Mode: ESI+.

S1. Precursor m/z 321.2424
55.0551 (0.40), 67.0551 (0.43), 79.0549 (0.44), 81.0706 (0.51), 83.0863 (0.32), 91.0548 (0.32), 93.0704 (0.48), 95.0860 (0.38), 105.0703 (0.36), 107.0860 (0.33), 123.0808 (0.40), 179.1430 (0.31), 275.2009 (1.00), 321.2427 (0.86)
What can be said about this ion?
A weak lead: FA 18:4;O ethyl ester, C20H32O3, [M+H]+. CE 27.5.
Annotated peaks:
m/z 321.2427 C20H33O3+ (precursor)
m/z 275.2009 C18H27O2+
m/z 179.1430 C12H19O+
m/z 123.0808 C8H11O+
m/z 107.0860 C8H11+
m/z 105.0703 C8H9+
m/z 95.0860 C7H11+
m/z 93.0704 C7H9+
m/z 91.0548 C7H7+
m/z 83.0863 C6H11+
m/z 81.0706 C6H9+
m/z 79.0549 C6H7+
m/z 67.0551 C5H7+
m/z 55.0551 C4H7+

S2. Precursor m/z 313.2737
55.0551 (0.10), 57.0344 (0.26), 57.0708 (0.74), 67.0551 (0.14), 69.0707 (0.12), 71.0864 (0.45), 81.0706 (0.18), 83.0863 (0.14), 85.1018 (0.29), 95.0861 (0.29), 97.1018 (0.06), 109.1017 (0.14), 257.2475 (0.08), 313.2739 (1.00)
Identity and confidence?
Likely the lipid MG 16:0 (C19H38O4, [M+H-H2O]+). CE 27.5.
Annotated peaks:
m/z 313.2739 C19H37O3+ (precursor)
m/z 257.2475 C16H33O2+
m/z 109.1017 C8H13+
m/z 97.1018 C7H13+
m/z 95.0861 C7H11+
m/z 85.1018 C6H13+
m/z 83.0863 C6H11+
m/z 81.0706 C6H9+
m/z 71.0864 C5H11+
m/z 69.0707 C5H9+
m/z 67.0551 C5H7+
m/z 57.0708 C4H9+
m/z 57.0344 C3H5O+
m/z 55.0551 C4H7+

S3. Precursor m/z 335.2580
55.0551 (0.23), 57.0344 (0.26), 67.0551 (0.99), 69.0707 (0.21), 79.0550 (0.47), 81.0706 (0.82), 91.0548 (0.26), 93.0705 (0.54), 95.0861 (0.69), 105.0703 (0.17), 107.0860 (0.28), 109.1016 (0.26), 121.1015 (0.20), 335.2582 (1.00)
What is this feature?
A weak lead: MG 18:3, C21H36O4, [M+H-H2O]+. CE 27.5.
Annotated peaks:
m/z 335.2582 C21H35O3+ (precursor)
m/z 121.1015 C9H13+
m/z 109.1016 C8H13+
m/z 107.0860 C8H11+
m/z 105.0703 C8H9+
m/z 95.0861 C7H11+
m/z 93.0705 C7H9+
m/z 91.0548 C7H7+
m/z 81.0706 C6H9+
m/z 79.0550 C6H7+
m/z 69.0707 C5H9+
m/z 67.0551 C5H7+
m/z 57.0344 C3H5O+
m/z 55.0551 C4H7+

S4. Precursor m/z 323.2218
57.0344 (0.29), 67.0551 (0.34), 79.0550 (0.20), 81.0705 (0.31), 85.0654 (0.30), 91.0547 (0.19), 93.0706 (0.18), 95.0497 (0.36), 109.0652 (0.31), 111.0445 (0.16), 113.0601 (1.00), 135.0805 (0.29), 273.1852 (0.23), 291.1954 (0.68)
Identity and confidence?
A weak lead: FA 18:4;O2 methyl ester, C19H30O4, [M+H]+. CE 27.5.
Annotated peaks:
m/z 291.1954 C18H27O3+
m/z 273.1852 C18H25O2+
m/z 135.0805 C9H11O+
m/z 113.0601 C6H9O2+
m/z 111.0445 C6H7O2+
m/z 109.0652 C7H9O+
m/z 95.0497 C6H7O+
m/z 93.0706 C7H9+
m/z 91.0547 C7H7+
m/z 85.0654 C5H9O+
m/z 81.0705 C6H9+
m/z 79.0550 C6H7+
m/z 67.0551 C5H7+
m/z 57.0344 C3H5O+

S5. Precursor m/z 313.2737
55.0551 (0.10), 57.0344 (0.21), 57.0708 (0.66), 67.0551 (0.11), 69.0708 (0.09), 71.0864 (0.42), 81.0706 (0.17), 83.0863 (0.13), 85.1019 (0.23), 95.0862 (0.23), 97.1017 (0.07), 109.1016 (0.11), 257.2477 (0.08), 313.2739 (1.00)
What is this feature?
Likely the lipid MG 16:0 (C19H38O4, [M+H-H2O]+). CE 27.5.
Annotated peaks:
m/z 313.2739 C19H37O3+ (precursor)
m/z 257.2477 C16H33O2+
m/z 109.1016 C8H13+
m/z 97.1017 C7H13+
m/z 95.0862 C7H11+
m/z 85.1019 C6H13+
m/z 83.0863 C6H11+
m/z 81.0706 C6H9+
m/z 71.0864 C5H11+
m/z 69.0708 C5H9+
m/z 67.0551 C5H7+
m/z 57.0708 C4H9+
m/z 57.0344 C3H5O+
m/z 55.0551 C4H7+

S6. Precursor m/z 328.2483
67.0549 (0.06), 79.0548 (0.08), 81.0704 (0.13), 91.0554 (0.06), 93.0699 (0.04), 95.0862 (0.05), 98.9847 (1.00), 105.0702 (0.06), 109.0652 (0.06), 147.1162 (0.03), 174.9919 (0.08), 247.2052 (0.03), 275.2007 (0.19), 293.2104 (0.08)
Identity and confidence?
C18H34NO4+; most likely C18H30O4 as [M+NH4]+. No structure assigned. Much of the strong signal is not assigned to this ion. CE 27.5.

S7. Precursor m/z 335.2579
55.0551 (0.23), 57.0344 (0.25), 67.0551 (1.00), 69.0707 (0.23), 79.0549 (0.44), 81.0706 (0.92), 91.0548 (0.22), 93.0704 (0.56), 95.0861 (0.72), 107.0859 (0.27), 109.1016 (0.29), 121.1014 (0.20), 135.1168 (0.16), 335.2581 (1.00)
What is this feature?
A weak lead: MG 18:3, C21H36O4, [M+H-H2O]+. CE 27.5.
Annotated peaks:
m/z 335.2581 C21H35O3+ (precursor)
m/z 135.1168 C10H15+
m/z 121.1014 C9H13+
m/z 109.1016 C8H13+
m/z 107.0859 C8H11+
m/z 95.0861 C7H11+
m/z 93.0704 C7H9+
m/z 91.0548 C7H7+
m/z 81.0706 C6H9+
m/z 79.0549 C6H7+
m/z 69.0707 C5H9+
m/z 67.0551 C5H7+
m/z 57.0344 C3H5O+
m/z 55.0551 C4H7+

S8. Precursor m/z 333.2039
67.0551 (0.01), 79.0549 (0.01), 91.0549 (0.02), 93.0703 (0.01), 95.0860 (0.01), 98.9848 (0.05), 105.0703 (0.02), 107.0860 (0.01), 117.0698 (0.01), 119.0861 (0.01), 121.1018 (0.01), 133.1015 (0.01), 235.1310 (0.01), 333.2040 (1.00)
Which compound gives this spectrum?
C18H30NaO4+; most likely C18H30O4 as [M+Na]+. No structure assigned. CE 27.5.
Annotated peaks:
m/z 333.2040 C18H30NaO4+ (precursor)
m/z 235.1310 C12H20NaO3+
m/z 133.1015 C10H13+
m/z 121.1018 C9H13+
m/z 119.0861 C9H11+
m/z 117.0698 C9H9+
m/z 107.0860 C8H11+
m/z 105.0703 C8H9+
m/z 95.0860 C7H11+
m/z 93.0703 C7H9+
m/z 91.0549 C7H7+
m/z 79.0549 C6H7+
m/z 67.0551 C5H7+

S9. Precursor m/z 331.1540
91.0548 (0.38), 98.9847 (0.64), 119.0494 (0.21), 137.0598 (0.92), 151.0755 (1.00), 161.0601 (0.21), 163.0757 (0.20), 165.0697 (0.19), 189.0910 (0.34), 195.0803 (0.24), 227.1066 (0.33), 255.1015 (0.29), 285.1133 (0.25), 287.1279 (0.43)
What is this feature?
C19H23O5+; most likely C19H22O5 as [M+H]+. No structure assigned. CE 27.5.
Annotated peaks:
m/z 287.1279 C17H19O4+
m/z 285.1133 C17H17O4+
m/z 255.1015 C16H15O3+
m/z 227.1066 C15H15O2+
m/z 195.0803 C14H11O+
m/z 189.0910 C12H13O2+
m/z 165.0697 C13H9+
m/z 163.0757 C10H11O2+
m/z 161.0601 C10H9O2+
m/z 151.0755 C9H11O2+
m/z 137.0598 C8H9O2+
m/z 119.0494 C8H7O+
m/z 91.0548 C7H7+

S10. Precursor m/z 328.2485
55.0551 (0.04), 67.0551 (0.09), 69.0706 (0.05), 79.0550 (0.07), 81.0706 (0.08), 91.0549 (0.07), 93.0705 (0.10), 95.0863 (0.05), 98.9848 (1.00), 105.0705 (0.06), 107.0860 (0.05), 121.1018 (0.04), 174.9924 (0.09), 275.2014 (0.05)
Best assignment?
C18H34NO4+; most likely C18H30O4 as [M+NH4]+. No structure assigned. Much of the strong signal is not assigned to this ion. CE 27.5.

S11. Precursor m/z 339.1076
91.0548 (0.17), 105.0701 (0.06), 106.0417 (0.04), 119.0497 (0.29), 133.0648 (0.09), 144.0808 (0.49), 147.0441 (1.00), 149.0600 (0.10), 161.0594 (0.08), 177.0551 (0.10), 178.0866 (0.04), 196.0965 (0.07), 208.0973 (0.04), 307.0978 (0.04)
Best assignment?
C16H19O8+; most likely C16H18O8 as [M+H]+. No structure assigned. CE 27.5.
Possible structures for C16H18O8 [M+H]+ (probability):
O=C(C=Cc1ccc(O)cc1)OC1CC(O)(C(=O)O)CC(O)C1O: 13%
4-P-Coumaroylquinic acid, O=C(C=Cc1ccc(O)cc1)OC1C(O)CC(O)(C(=O)O)CC1O: 4%
O=C(C=Cc1ccc(O)cc1)OC1(C(=O)O)CC(O)C(O)C(O)C1: 3%
not listed: 80%
Annotated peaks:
m/z 177.0551 C10H9O3+
m/z 161.0594 C10H9O2+
m/z 149.0600 C9H9O2+
m/z 147.0441 C9H7O2+
m/z 133.0648 C9H9O+
m/z 119.0497 C8H7O+
m/z 105.0701 C8H9+
m/z 91.0548 C7H7+

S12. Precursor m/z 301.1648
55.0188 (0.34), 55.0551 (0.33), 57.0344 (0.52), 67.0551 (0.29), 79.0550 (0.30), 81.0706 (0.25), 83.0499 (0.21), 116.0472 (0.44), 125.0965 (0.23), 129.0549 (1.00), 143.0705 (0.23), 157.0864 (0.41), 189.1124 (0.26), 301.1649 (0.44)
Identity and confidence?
C15H25O6+; most likely C15H24O6 as [M+H]+. No structure assigned. CE 27.5.
Possible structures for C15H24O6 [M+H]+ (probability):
bis(oxiran-2-ylmethyl) nonanedioate, O=C(CCCCCCCC(=O)OCC1CO1)OCC1CO1: 49%
2-[[2,3-bis(oxiran-2-ylmethoxy)cyclohexyl]oxymethyl]oxirane, C1CC(OCC2CO2)C(OCC2CO2)C(OCC2CO2)C1: 5%
not listed: 46%
Annotated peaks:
m/z 301.1649 C15H25O6+ (precursor)
m/z 189.1124 C9H17O4+
m/z 157.0864 C8H13O3+
m/z 143.0705 C7H11O3+
m/z 129.0549 C6H9O3+
m/z 125.0965 C8H13O+
m/z 83.0499 C5H7O+
m/z 81.0706 C6H9+
m/z 79.0550 C6H7+
m/z 67.0551 C5H7+
m/z 57.0344 C3H5O+
m/z 55.0551 C4H7+
m/z 55.0188 C3H3O+

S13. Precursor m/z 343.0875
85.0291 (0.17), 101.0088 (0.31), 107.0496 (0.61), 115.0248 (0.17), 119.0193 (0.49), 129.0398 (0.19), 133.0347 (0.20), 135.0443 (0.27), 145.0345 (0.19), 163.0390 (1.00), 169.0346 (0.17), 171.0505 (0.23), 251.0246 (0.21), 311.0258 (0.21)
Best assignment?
By mass alone: 107.0496 C7H7O+, 85.0291 C4H5O2+. CE 27.5.

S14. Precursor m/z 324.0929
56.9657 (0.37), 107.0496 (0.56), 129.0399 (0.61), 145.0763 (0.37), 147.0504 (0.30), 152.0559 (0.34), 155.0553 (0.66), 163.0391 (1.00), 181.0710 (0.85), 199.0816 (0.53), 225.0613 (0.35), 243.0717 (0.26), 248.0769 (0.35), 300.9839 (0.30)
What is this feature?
By mass alone: 145.0763 C9H9N2+, 107.0496 C7H7O+. Formula candidates: C11H18NO10+ (60% of fragment height). CE 27.5.

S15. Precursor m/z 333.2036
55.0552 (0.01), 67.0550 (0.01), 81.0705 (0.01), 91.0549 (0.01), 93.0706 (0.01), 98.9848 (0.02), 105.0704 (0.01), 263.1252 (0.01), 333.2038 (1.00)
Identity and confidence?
Tentative composition C18H30NaO4+. CE 27.5.
Annotated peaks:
m/z 333.2038 C18H30NaO4+ (precursor)
m/z 263.1252 C13H20NaO4+
m/z 105.0704 C8H9+
m/z 93.0706 C7H9+
m/z 91.0549 C7H7+
m/z 81.0705 C6H9+
m/z 67.0550 C5H7+
m/z 55.0552 C4H7+

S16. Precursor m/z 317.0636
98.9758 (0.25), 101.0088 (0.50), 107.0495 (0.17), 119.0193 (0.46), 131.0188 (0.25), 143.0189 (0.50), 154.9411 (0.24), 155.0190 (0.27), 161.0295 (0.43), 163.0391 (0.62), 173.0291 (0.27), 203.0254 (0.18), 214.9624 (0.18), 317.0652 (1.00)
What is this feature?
By mass alone: 107.0495 C7H7O+. CE 27.5.

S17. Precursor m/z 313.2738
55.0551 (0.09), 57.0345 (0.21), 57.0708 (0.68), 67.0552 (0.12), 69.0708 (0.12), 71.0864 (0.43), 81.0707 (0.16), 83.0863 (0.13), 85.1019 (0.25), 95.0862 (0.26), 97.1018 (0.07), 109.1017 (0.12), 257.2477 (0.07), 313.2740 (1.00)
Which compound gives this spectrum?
Likely the lipid MG 16:0 (C19H38O4, [M+H-H2O]+). CE 27.5.
Annotated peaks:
m/z 313.2740 C19H37O3+ (precursor)
m/z 257.2477 C16H33O2+
m/z 109.1017 C8H13+
m/z 97.1018 C7H13+
m/z 95.0862 C7H11+
m/z 85.1019 C6H13+
m/z 83.0863 C6H11+
m/z 81.0707 C6H9+
m/z 71.0864 C5H11+
m/z 69.0708 C5H9+
m/z 67.0552 C5H7+
m/z 57.0708 C4H9+
m/z 57.0345 C3H5O+
m/z 55.0551 C4H7+

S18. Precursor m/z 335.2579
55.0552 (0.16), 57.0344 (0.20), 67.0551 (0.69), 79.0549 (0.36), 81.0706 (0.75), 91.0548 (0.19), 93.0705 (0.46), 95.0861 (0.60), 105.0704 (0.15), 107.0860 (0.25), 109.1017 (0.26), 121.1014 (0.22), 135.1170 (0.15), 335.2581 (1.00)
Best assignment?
A weak lead: MG 18:3, C21H36O4, [M+H-H2O]+. CE 27.5.
Annotated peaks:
m/z 335.2581 C21H35O3+ (precursor)
m/z 135.1170 C10H15+
m/z 121.1014 C9H13+
m/z 109.1017 C8H13+
m/z 107.0860 C8H11+
m/z 105.0704 C8H9+
m/z 95.0861 C7H11+
m/z 93.0705 C7H9+
m/z 91.0548 C7H7+
m/z 81.0706 C6H9+
m/z 79.0549 C6H7+
m/z 67.0551 C5H7+
m/z 57.0344 C3H5O+
m/z 55.0552 C4H7+

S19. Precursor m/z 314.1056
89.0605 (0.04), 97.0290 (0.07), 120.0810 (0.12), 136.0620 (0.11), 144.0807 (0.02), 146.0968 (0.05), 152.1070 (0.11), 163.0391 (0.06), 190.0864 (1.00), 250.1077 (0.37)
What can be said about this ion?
Formula candidates: C14H20NO5S+ (91% of fragment height). Top candidate: [M+H]+ of C14H19NO5S. Assuming C14H20NO5S+: main product ions: 250.1077 C13H16NO4+, 190.0864 C11H12NO2+, 163.0391 C9H7O3+, 152.1070 C9H14NO+, 146.0968 C10H12N+, 120.0810 C8H10N+, 97.0290 C5H5O2+, 89.0605 C4H9O2+. CE 27.5.

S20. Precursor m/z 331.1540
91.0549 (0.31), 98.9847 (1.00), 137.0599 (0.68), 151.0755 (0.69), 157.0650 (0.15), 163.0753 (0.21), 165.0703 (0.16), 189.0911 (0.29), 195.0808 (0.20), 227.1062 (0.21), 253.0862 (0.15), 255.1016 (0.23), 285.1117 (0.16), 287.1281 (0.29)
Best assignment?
C19H23O5+; most likely C19H22O5 as [M+H]+. No structure assigned. CE 27.5.
Annotated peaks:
m/z 287.1281 C17H19O4+
m/z 285.1117 C17H17O4+
m/z 255.1016 C16H15O3+
m/z 253.0862 C16H13O3+
m/z 227.1062 C15H15O2+
m/z 195.0808 C14H11O+
m/z 189.0911 C12H13O2+
m/z 165.0703 C13H9+
m/z 163.0753 C10H11O2+
m/z 157.0650 C11H9O+
m/z 151.0755 C9H11O2+
m/z 137.0599 C8H9O2+
m/z 91.0549 C7H7+

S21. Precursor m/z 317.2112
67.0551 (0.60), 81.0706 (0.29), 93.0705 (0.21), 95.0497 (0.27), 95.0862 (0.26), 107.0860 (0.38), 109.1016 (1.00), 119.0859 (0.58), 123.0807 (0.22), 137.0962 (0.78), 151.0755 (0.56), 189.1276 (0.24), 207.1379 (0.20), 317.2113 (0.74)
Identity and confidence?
C20H29O3+; most likely C20H28O3 as [M+H]+. No structure assigned. CE 27.5.
Possible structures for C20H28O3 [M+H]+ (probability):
hydroxyretinoate, CC(C=CC1=C(C)C(O)CCC1(C)C)=CC=CC(C)=CC(=O)O: 18%
CC(C=CC1=C(C)C(=O)C(O)CC1(C)C)=CC=CC(C)=CCO: 7%
CC(C=CC=C(C)C=CC(=O)C1(C)CC(O)CC1(C)C)=CC=O: 5%
CC(C=CC=C(C)C=CC12OC1(C)CC(O)CC2(C)C)=CC=O (in silico): 3%
not listed: 67%
Annotated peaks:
m/z 317.2113 C20H29O3+ (precursor)
m/z 207.1379 C13H19O2+
m/z 189.1276 C13H17O+
m/z 151.0755 C9H11O2+
m/z 137.0962 C9H13O+
m/z 123.0807 C8H11O+
m/z 119.0859 C9H11+
m/z 109.1016 C8H13+
m/z 107.0860 C8H11+
m/z 95.0862 C7H11+
m/z 95.0497 C6H7O+
m/z 93.0705 C7H9+
m/z 81.0706 C6H9+
m/z 67.0551 C5H7+

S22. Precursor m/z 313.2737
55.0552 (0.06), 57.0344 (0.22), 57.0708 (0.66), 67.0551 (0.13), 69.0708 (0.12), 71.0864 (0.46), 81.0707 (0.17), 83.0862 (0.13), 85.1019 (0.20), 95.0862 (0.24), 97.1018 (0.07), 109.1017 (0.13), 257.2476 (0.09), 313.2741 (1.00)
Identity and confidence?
Likely the lipid MG 16:0 (C19H38O4, [M+H-H2O]+). CE 27.5.
Annotated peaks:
m/z 313.2741 C19H37O3+ (precursor)
m/z 257.2476 C16H33O2+
m/z 109.1017 C8H13+
m/z 97.1018 C7H13+
m/z 95.0862 C7H11+
m/z 85.1019 C6H13+
m/z 83.0862 C6H11+
m/z 81.0707 C6H9+
m/z 71.0864 C5H11+
m/z 69.0708 C5H9+
m/z 67.0551 C5H7+
m/z 57.0708 C4H9+
m/z 57.0344 C3H5O+
m/z 55.0552 C4H7+

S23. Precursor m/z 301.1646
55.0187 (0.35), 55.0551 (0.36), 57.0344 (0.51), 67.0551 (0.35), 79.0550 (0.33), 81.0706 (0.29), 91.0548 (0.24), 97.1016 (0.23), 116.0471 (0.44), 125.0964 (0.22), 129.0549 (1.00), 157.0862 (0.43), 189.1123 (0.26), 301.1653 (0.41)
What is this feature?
C15H25O6+; most likely C15H24O6 as [M+H]+. No structure assigned. CE 27.5.
Possible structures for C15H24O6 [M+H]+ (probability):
bis(oxiran-2-ylmethyl) nonanedioate, O=C(CCCCCCCC(=O)OCC1CO1)OCC1CO1: 49%
2-[[2,3-bis(oxiran-2-ylmethoxy)cyclohexyl]oxymethyl]oxirane, C1CC(OCC2CO2)C(OCC2CO2)C(OCC2CO2)C1: 5%
not listed: 46%
Annotated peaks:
m/z 301.1653 C15H25O6+ (precursor)
m/z 189.1123 C9H17O4+
m/z 157.0862 C8H13O3+
m/z 129.0549 C6H9O3+
m/z 125.0964 C8H13O+
m/z 97.1016 C7H13+
m/z 91.0548 C7H7+
m/z 81.0706 C6H9+
m/z 79.0550 C6H7+
m/z 67.0551 C5H7+
m/z 57.0344 C3H5O+
m/z 55.0551 C4H7+
m/z 55.0187 C3H3O+

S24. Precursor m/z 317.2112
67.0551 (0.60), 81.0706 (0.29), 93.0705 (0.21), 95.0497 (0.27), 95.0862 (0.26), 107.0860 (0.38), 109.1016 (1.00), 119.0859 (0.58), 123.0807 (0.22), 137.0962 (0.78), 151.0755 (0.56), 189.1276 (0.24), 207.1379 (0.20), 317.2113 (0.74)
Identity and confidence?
C20H29O3+; most likely C20H28O3 as [M+H]+. No structure assigned. CE 27.5.
Possible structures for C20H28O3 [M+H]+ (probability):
hydroxyretinoate, CC(C=CC1=C(C)C(O)CCC1(C)C)=CC=CC(C)=CC(=O)O: 18%
CC(C=CC1=C(C)C(=O)C(O)CC1(C)C)=CC=CC(C)=CCO: 7%
CC(C=CC=C(C)C=CC(=O)C1(C)CC(O)CC1(C)C)=CC=O: 5%
CC(C=CC=C(C)C=CC12OC1(C)CC(O)CC2(C)C)=CC=O (in silico): 3%
not listed: 67%
Annotated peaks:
m/z 317.2113 C20H29O3+ (precursor)
m/z 207.1379 C13H19O2+
m/z 189.1276 C13H17O+
m/z 151.0755 C9H11O2+
m/z 137.0962 C9H13O+
m/z 123.0807 C8H11O+
m/z 119.0859 C9H11+
m/z 109.1016 C8H13+
m/z 107.0860 C8H11+
m/z 95.0862 C7H11+
m/z 95.0497 C6H7O+
m/z 93.0705 C7H9+
m/z 81.0706 C6H9+
m/z 67.0551 C5H7+

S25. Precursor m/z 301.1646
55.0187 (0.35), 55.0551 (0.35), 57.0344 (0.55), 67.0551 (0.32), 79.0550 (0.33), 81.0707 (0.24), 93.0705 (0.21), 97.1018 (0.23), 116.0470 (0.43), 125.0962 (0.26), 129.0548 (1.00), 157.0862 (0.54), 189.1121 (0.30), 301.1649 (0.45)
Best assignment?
C15H25O6+; most likely C15H24O6 as [M+H]+. No structure assigned. CE 27.5.
Possible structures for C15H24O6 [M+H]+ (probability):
bis(oxiran-2-ylmethyl) nonanedioate, O=C(CCCCCCCC(=O)OCC1CO1)OCC1CO1: 49%
2-[[2,3-bis(oxiran-2-ylmethoxy)cyclohexyl]oxymethyl]oxirane, C1CC(OCC2CO2)C(OCC2CO2)C(OCC2CO2)C1: 5%
not listed: 46%
Annotated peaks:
m/z 301.1649 C15H25O6+ (precursor)
m/z 189.1121 C9H17O4+
m/z 157.0862 C8H13O3+
m/z 129.0548 C6H9O3+
m/z 125.0962 C8H13O+
m/z 97.1018 C7H13+
m/z 93.0705 C7H9+
m/z 81.0707 C6H9+
m/z 79.0550 C6H7+
m/z 67.0551 C5H7+
m/z 57.0344 C3H5O+
m/z 55.0551 C4H7+
m/z 55.0187 C3H3O+

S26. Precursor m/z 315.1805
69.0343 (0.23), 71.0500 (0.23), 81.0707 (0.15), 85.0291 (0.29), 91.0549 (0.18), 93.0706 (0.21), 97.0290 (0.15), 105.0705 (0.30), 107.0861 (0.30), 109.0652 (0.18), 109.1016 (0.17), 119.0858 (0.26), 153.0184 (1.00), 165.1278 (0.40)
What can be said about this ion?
C16H27O6+; most likely C16H26O6 as [M+H]+. No structure assigned. CE 27.5.
Possible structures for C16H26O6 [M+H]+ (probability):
Carveol glucoside, C=C(C)C1CC=C(C)C(OC2OC(CO)C(O)C(O)C2O)C1: 8%
Perilloside A, C=C(C)C1CC=C(COC2OC(CO)C(O)C(O)C2O)CC1: 6%
not listed: 86%
Annotated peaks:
m/z 165.1278 C11H17O+
m/z 153.0184 C7H5O4+
m/z 119.0858 C9H11+
m/z 109.1016 C8H13+
m/z 109.0652 C7H9O+
m/z 107.0861 C8H11+
m/z 105.0705 C8H9+
m/z 97.0290 C5H5O2+
m/z 93.0706 C7H9+
m/z 91.0549 C7H7+
m/z 85.0291 C4H5O2+
m/z 81.0707 C6H9+
m/z 71.0500 C4H7O+
m/z 69.0343 C4H5O+

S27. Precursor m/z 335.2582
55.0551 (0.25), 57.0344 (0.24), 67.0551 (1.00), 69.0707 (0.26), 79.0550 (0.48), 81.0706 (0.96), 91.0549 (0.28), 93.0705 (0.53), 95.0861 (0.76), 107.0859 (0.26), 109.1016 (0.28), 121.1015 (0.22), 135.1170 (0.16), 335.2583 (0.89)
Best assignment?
A weak lead: MG 18:3, C21H36O4, [M+H-H2O]+. CE 27.5.
Annotated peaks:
m/z 335.2583 C21H35O3+ (precursor)
m/z 135.1170 C10H15+
m/z 121.1015 C9H13+
m/z 109.1016 C8H13+
m/z 107.0859 C8H11+
m/z 95.0861 C7H11+
m/z 93.0705 C7H9+
m/z 91.0549 C7H7+
m/z 81.0706 C6H9+
m/z 79.0550 C6H7+
m/z 69.0707 C5H9+
m/z 67.0551 C5H7+
m/z 57.0344 C3H5O+
m/z 55.0551 C4H7+

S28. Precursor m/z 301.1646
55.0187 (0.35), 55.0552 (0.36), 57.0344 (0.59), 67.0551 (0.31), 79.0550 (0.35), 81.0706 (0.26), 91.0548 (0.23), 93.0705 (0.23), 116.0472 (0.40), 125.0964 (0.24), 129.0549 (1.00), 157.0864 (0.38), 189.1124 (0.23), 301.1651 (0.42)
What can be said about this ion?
C15H25O6+; most likely C15H24O6 as [M+H]+. No structure assigned. CE 27.5.
Possible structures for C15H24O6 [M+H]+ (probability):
bis(oxiran-2-ylmethyl) nonanedioate, O=C(CCCCCCCC(=O)OCC1CO1)OCC1CO1: 49%
2-[[2,3-bis(oxiran-2-ylmethoxy)cyclohexyl]oxymethyl]oxirane, C1CC(OCC2CO2)C(OCC2CO2)C(OCC2CO2)C1: 5%
not listed: 46%
Annotated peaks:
m/z 301.1651 C15H25O6+ (precursor)
m/z 189.1124 C9H17O4+
m/z 157.0864 C8H13O3+
m/z 129.0549 C6H9O3+
m/z 125.0964 C8H13O+
m/z 93.0705 C7H9+
m/z 91.0548 C7H7+
m/z 81.0706 C6H9+
m/z 79.0550 C6H7+
m/z 67.0551 C5H7+
m/z 57.0344 C3H5O+
m/z 55.0552 C4H7+
m/z 55.0187 C3H3O+

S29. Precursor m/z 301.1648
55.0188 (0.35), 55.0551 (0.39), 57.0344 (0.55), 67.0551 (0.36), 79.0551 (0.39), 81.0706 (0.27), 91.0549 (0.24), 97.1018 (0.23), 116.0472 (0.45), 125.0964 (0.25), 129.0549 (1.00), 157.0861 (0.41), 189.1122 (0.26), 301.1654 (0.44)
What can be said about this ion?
C15H25O6+; most likely C15H24O6 as [M+H]+. No structure assigned. CE 27.5.
Possible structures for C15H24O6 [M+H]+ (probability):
bis(oxiran-2-ylmethyl) nonanedioate, O=C(CCCCCCCC(=O)OCC1CO1)OCC1CO1: 49%
2-[[2,3-bis(oxiran-2-ylmethoxy)cyclohexyl]oxymethyl]oxirane, C1CC(OCC2CO2)C(OCC2CO2)C(OCC2CO2)C1: 5%
not listed: 46%
Annotated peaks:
m/z 301.1654 C15H25O6+ (precursor)
m/z 189.1122 C9H17O4+
m/z 157.0861 C8H13O3+
m/z 129.0549 C6H9O3+
m/z 125.0964 C8H13O+
m/z 97.1018 C7H13+
m/z 91.0549 C7H7+
m/z 81.0706 C6H9+
m/z 79.0551 C6H7+
m/z 67.0551 C5H7+
m/z 57.0344 C3H5O+
m/z 55.0551 C4H7+
m/z 55.0188 C3H3O+

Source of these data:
Organism listed for the study: Nyssa sinensis
Acquired on: Q Exactive
Title: Reference metabolome of Nyssa sinensis, several tissues, redundant spectra removed
